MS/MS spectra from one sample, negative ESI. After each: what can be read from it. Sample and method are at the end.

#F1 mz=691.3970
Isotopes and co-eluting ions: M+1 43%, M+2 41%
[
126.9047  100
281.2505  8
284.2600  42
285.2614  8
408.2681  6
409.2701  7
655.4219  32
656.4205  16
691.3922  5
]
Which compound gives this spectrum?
Composition C39H60ClO8-; not identified further. Another ion of the same compound would help confirm this. Some main peaks are unassigned, so the spectrum may be mixed. Eluted at 9.2 min.

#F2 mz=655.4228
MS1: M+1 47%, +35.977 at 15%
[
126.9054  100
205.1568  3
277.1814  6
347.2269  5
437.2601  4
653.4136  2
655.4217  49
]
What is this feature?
Composition C39H59O8-; not identified further. This scan alone may not settle the call. Some main peaks are unassigned, so the spectrum may be mixed. Eluted at 9.2 min.

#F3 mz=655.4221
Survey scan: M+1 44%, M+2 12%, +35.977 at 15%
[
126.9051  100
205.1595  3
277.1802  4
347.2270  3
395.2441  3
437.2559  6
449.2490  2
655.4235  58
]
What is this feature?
Composition C39H59O8-; not identified further. This scan alone may not settle the call. Some main peaks are unassigned, so the spectrum may be mixed. Eluted at 9.1 min.

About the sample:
Organism or sample type: Asparagopsis taxiformis
Acquired on: Bruker timsTOF
Study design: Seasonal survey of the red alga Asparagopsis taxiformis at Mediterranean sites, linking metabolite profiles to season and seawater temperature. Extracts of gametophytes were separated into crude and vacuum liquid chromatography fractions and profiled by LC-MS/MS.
Sample metadata: sampling year: 2022; time: Fall; material: gametophyte thalli; fractiontype: B'
Dataset: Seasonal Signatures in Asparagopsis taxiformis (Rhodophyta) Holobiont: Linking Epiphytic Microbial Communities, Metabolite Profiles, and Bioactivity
